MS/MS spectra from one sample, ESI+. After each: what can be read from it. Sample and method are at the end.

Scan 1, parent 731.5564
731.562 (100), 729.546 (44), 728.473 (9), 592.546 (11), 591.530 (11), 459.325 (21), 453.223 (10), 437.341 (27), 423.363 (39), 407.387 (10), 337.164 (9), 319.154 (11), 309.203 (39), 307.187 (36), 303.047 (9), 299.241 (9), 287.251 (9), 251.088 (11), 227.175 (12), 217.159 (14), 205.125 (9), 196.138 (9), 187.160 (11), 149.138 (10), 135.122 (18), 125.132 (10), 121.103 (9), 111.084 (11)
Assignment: Ion formula probably C41H80O8P+. Elutes at 10.0 min.

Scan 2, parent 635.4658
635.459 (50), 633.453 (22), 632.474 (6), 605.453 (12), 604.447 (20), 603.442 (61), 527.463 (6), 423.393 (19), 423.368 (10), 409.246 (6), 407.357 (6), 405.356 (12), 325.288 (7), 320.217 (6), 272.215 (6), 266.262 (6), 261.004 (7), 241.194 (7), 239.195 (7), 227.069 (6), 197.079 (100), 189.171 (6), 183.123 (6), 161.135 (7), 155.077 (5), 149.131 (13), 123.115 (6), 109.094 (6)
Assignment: Losses from the precursor: CH2O to 605.453, CH4O to 603.442. Elutes at 9.7 min.

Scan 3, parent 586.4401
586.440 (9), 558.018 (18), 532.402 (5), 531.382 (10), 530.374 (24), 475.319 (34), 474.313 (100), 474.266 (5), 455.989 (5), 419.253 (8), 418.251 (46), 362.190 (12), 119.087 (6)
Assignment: C36H61NO3P+; most likely C36H60NO3P as [M+H]+. No structure assigned. Elutes at 9.8 min.
Peaks:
362.190 C20H29NO3P+
418.251 C24H37NO3P+ (loss of C12H24)
474.313 C28H45NO3P+ (loss of C8H16)
530.374 C32H53NO3P+ (loss of C4H8)
586.440 C36H61NO3P+ (precursor)
Possible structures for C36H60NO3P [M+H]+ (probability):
CCCCN(CCCC)P(=O)(Oc1ccc(C(C)(C)C)cc1C(C)(C)C)Oc1ccc(C(C)(C)C)cc1C(C)(C)C (in silico) (0.11)
CC(C)(C)c1cc(C(C)(C)C)c(OP(N)(=O)Oc2c(C(C)(C)C)cc(C(C)(C)C)cc2C(C)(C)C)c(C(C)(C)C)c1 (in silico) (0.03)
not listed (0.86)

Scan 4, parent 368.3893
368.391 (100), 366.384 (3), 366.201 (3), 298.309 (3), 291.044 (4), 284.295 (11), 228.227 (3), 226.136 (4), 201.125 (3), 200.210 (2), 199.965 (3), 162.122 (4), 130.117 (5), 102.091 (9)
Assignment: The ion is C24H50NO+. This scan alone may not settle the call. Elutes at 9.5 min.

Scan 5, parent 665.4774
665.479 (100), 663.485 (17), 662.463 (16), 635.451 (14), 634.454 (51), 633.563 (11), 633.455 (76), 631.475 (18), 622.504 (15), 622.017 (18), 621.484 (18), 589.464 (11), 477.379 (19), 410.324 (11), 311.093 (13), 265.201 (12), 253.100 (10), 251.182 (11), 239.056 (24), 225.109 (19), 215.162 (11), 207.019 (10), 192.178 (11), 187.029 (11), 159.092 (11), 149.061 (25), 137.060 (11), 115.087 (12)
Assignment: Losses from the precursor: CO2 to 621.484. Fragments with one fitting formula: 115.087 C5H11N2O+. Elutes at 9.9 min.

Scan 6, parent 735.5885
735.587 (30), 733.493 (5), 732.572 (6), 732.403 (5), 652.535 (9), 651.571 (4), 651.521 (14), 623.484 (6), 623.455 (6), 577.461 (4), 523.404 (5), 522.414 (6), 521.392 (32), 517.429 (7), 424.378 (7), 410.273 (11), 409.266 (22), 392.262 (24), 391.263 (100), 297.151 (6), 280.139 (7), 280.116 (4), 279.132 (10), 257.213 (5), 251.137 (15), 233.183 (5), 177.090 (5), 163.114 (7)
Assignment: Ion formula probably C43H79N2O7+. Elutes at 9.8 min.
Peaks:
177.090 C11H13O2+
251.137 C13H19N2O3+
279.132 C14H19N2O4+
280.116 C14H18NO5+
280.139 C11H22NO7+
391.263 C27H35O2+
392.262 C19H38NO7+
409.266 C22H37N2O5+
424.378 C26H50NO3+
521.392 C30H53N2O5+
522.414 C31H56NO5+
577.461 C34H61N2O5+ (loss of C9H18O2)
623.484 C37H67O7+ (loss of C6H12N2)
651.521 C39H71O7+ (loss of C4H8N2)
735.587 C43H79N2O7+ (precursor)
Possible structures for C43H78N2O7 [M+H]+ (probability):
CCCCC=CCC=CC(CCCCCCC(=O)NCC(=O)NC(CO)C(=O)O)OC(=O)CCCCCCCCCCCCCCCCCCCC (0.13)
not listed (0.87)

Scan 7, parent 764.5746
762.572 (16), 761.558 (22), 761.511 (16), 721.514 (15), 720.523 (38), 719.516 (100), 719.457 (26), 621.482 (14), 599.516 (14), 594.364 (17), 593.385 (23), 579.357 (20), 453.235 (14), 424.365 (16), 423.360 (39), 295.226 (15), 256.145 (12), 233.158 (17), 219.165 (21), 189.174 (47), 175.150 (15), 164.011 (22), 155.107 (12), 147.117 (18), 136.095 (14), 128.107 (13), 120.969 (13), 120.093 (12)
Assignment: Losses from the precursor: C2H7N to 719.516. Fragments with one fitting formula: 147.117 C11H15+. Elutes at 9.6 min.

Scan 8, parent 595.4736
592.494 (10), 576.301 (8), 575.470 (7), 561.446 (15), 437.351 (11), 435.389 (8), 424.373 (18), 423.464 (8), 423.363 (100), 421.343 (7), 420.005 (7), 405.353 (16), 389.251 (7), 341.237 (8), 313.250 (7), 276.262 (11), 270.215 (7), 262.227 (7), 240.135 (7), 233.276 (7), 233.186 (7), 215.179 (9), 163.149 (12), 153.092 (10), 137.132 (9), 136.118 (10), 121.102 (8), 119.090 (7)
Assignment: Fragments with one fitting formula: 163.149 C12H19+, 137.132 C10H17+, 121.102 C9H13+. Elutes at 9.3 min.

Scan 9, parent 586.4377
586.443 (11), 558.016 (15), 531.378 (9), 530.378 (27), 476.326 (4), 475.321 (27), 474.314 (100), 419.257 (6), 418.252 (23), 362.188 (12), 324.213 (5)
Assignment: C36H61NO3P+; most likely C36H60NO3P as [M+H]+. No structure assigned. Class: Benzene and substituted derivatives. Elutes at 9.8 min.
Peaks:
362.188 C20H29NO3P+
418.252 C24H37NO3P+ (loss of C12H24)
474.314 C28H45NO3P+ (loss of C8H16)
530.378 C32H53NO3P+ (loss of C4H8)
586.443 C36H61NO3P+ (precursor)
Possible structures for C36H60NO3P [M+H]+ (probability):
CCCCN(CCCC)P(=O)(Oc1ccc(C(C)(C)C)cc1C(C)(C)C)Oc1ccc(C(C)(C)C)cc1C(C)(C)C (in silico) (0.11)
CC(C)(C)c1cc(C(C)(C)C)c(OP(N)(=O)Oc2c(C(C)(C)C)cc(C(C)(C)C)cc2C(C)(C)C)c(C(C)(C)C)c1 (in silico) (0.03)
not listed (0.86)

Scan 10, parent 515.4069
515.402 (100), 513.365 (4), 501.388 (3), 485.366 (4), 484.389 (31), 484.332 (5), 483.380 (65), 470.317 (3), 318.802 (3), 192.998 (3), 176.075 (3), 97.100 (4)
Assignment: Losses from the precursor: CH4O to 483.380. Fragments with one fitting formula: 97.100 C7H13+. Ranked ion formulas (unconfirmed): C33H55O4+ (score 0.34, explains 43%). Elutes at 9.6 min.

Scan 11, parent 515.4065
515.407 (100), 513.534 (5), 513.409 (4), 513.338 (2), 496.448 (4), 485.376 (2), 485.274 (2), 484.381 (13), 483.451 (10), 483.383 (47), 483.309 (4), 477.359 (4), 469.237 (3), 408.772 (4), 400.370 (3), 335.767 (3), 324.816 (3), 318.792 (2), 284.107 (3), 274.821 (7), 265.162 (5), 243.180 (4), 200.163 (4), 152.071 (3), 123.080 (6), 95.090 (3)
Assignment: Tentatively COC(C)(C)CCCC(C)(O)C1CCC2(C)C1C(O)CC1C3(C)CCC(O)C(C)(C)C3CCC12C (C31H56O4, [M+Na]+). Elutes at 9.6 min.
Peaks:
123.080 C8H11O+
483.383 C30H52NaO3+ (loss of CH4O)
515.407 C31H56NaO4+ (precursor)
Possible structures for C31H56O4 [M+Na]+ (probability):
COC(C)(C)CCCC(C)(O)C1CCC2(C)C1C(O)CC1C3(C)CCC(O)C(C)(C)C3CCC12C (0.67)
not listed (0.33)

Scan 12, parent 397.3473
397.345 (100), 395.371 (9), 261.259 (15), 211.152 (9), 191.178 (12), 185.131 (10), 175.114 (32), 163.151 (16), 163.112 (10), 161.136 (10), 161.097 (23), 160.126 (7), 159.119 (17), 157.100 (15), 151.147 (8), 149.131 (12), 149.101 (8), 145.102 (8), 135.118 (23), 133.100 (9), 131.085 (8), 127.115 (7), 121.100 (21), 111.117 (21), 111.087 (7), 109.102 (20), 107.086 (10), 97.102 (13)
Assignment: Ion formula probably C28H45O+. Elutes at 9.4 min.

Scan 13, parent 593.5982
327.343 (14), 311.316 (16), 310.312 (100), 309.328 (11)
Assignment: [M+H]+ of C38H76N2O2; probably CCCCCCCCCCCCCCCCCC(=O)NCCNC(=O)CCCCCCCCCCCCCCCCC or a near isomer. Elutes at 9.5 min.
Peaks:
309.328 C20H41N2+
310.312 C20H40NO+
Possible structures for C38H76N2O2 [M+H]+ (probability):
CCCCCCCCCCCCCCCCCC(=O)NCCNC(=O)CCCCCCCCCCCCCCCCC (0.72)
not listed (0.28)

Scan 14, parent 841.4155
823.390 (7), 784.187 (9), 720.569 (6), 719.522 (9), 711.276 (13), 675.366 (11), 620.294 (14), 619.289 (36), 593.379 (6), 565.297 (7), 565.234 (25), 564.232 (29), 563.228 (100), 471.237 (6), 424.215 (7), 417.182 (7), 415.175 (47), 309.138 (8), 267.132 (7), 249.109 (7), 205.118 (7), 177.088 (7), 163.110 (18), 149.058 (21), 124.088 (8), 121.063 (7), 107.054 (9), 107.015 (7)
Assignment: Tentatively CC(C)(C)c1cc(CCC(=O)OCC(COC(=O)CCc2ccc(O)cc2)(COC(=O)CCc2ccc(O)cc2)COC(=O)CCc2ccc(O)cc2)cc(C(C)(C)C)c1O (C49H60O12, [M+H]+). This scan alone may not settle the call. Elutes at 9.8 min.
Peaks:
121.063 C8H9O+
163.110 C11H15O+
415.175 C23H27O7+
471.237 C27H35O7+
563.228 C32H35O9+
619.289 C36H43O9+
675.366 C44H51O6+ (loss of C5H10O6)
711.276 C41H43O11+ (loss of C8H18O)
Possible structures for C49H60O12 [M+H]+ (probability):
CC(C)(C)c1cc(CCC(=O)OCC(COC(=O)CCc2ccc(O)cc2)(COC(=O)CCc2ccc(O)cc2)COC(=O)CCc2ccc(O)cc2)cc(C(C)(C)C)c1O (0.59)
not listed (0.41)

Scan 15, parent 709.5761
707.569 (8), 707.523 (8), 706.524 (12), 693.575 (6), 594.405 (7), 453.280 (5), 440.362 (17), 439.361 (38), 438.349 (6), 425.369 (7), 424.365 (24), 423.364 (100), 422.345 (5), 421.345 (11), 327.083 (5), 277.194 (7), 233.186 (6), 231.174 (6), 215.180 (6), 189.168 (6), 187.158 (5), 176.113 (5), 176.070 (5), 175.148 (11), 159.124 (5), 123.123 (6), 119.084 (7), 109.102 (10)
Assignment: Ion formula probably C46H77O5+. Elutes at 9.5 min.
Peaks:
109.102 C8H13+
119.084 C9H11+
175.148 C13H19+
215.180 C16H23+
231.174 C16H23O+
277.194 C21H25+
421.345 C30H45O+
423.364 C30H47O+

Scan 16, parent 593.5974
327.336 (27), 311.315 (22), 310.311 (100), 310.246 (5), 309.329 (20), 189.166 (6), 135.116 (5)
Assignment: [M+H]+ of C38H76N2O2; probably CCCCCCCCCCCCCCCCCC(=O)NCCNC(=O)CCCCCCCCCCCCCCCCC or a near isomer. Elutes at 9.5 min.
Peaks:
135.116 C10H15+
310.311 C20H40NO+
327.336 C20H43N2O+
Possible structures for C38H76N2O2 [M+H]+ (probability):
CCCCCCCCCCCCCCCCCC(=O)NCCNC(=O)CCCCCCCCCCCCCCCCC (0.73)
not listed (0.27)

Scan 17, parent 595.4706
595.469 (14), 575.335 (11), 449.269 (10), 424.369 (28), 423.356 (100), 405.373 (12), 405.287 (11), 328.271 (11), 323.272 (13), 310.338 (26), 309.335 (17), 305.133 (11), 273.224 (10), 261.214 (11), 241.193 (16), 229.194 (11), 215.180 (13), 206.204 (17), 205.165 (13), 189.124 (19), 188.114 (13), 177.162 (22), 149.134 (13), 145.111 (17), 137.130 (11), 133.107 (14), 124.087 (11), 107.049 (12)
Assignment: Ion formula probably C39H63O4+. This ion alone may not settle the call. Some main peaks are unassigned, so the spectrum may be mixed. Elutes at 9.9 min.

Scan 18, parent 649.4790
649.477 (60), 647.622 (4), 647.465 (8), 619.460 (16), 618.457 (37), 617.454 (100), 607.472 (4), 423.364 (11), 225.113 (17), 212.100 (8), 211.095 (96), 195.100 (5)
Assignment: C40H66NaO5+; most likely C40H66O5 as [M+Na]+. No structure assigned. Elutes at 9.9 min.
Peaks:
225.113 C12H17O4+
423.364 C30H47O+
617.454 C39H62NaO4+ (loss of CH4O)
649.477 C40H66NaO5+ (precursor)

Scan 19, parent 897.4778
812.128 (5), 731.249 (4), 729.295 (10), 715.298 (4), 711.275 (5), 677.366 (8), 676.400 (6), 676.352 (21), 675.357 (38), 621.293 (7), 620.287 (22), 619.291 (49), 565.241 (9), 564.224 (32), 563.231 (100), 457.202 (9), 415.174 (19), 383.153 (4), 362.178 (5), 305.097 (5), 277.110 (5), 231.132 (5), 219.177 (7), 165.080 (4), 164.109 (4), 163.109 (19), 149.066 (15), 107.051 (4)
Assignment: Ion formula probably C53H69O12+. Elutes at 9.8 min.
Peaks:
305.097 C23H13O+
383.153 C15H27O11+
415.174 C23H27O7+
457.202 C29H29O5+
563.231 C32H35O9+
565.241 C32H37O9+
619.291 C36H43O9+
675.357 C40H51O9+
677.366 C40H53O9+
711.275 C41H43O11+ (loss of C12H26O)
Possible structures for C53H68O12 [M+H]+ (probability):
CC(C)(C)c1cc(CCC(=O)OCC(COC(=O)CCc2ccc(O)cc2)(COC(=O)CCc2ccc(O)cc2)COC(=O)CCc2cc(C(C)(C)C)c(O)c(C(C)(C)C)c2)ccc1O (in silico) (0.14)
not listed (0.86)

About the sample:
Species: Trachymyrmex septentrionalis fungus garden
Instrument: maXis
Preparation in this study: Fungus garden extracted with DCM:MeOH 2:1; UPLC on Kinetex 1.7 um C18 column (50x2.1 mm) with maXis Q-TOF (Bruker) ESI MS/MS.
Sample: method: C18 UHPLC, maXis Q-TOF ESI; extract: DCM:MeOH 2:1; material: fungus garden
Title: 20180213 NSF FGA metadata MassIVE
Repository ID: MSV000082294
